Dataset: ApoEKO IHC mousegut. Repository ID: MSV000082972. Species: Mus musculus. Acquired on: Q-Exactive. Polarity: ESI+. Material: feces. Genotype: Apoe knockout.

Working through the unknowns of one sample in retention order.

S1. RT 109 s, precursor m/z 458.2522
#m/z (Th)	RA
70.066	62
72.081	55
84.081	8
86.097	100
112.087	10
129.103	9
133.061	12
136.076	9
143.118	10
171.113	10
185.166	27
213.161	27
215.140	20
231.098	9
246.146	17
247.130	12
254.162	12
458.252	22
Low-mass fragments fit 171.113 C8H15N2O2+, 143.118 C7H15N2O+, 136.076 C8H10NO+, 129.103 C6H13N2O+, 112.087 C5H10N3+, 86.097 C5H12N+, 84.081 C5H10N+, 72.081 C4H10N+, 70.066 C4H8N+. No confident formula. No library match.

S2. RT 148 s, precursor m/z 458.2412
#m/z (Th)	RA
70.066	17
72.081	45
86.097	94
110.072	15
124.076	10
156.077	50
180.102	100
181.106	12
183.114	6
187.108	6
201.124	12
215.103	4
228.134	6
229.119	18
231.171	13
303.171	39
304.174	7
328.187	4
Low-mass fragments fit 156.077 C6H10N3O2+, 124.076 C7H10NO+, 110.072 C5H8N3+, 86.097 C5H12N+, 72.081 C4H10N+, 70.066 C4H8N+. Formula candidates: C23H32N5O5+ 0.21. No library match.

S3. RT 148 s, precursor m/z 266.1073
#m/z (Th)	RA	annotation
59.050	22	C3H7O+
67.055	7	C5H7+ (C6H9N5OS lost)
70.066	14	C4H8N+ (C7H8N4OS lost)
93.070	18	C7H9+ (C4H7N5OS lost)
95.086	13	C7H11+ (C4H5N5OS lost)
119.086	7
120.081	16	C8H10N+ (C3H6N4OS lost)
122.072	80	C6H8N3+ (C5H8N2OS lost)
123.075	12
124.076	22
131.071	7
144.048	18	C6H10NOS+ (C5H6N4 lost)
182.050	100	C6H8N5S+ (C5H8O lost)
207.139	30
231.070	14	C11H11N4S+ (H2O + NH3 lost)
248.097	32	C11H14N5S+ (H2O lost)
249.112	71
266.108	80	C11H16N5OS+ (precursor)
Tentatively CSc1nc(NCC=C(C)CO)c2[nH]cnc2n1 (C11H15N5OS, [M+H]+). Estimated probability 0.67.
Ranked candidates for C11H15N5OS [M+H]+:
  CSc1nc(NCC=C(C)CO)c2[nH]cnc2n1, p=0.67
  something else, p=0.33
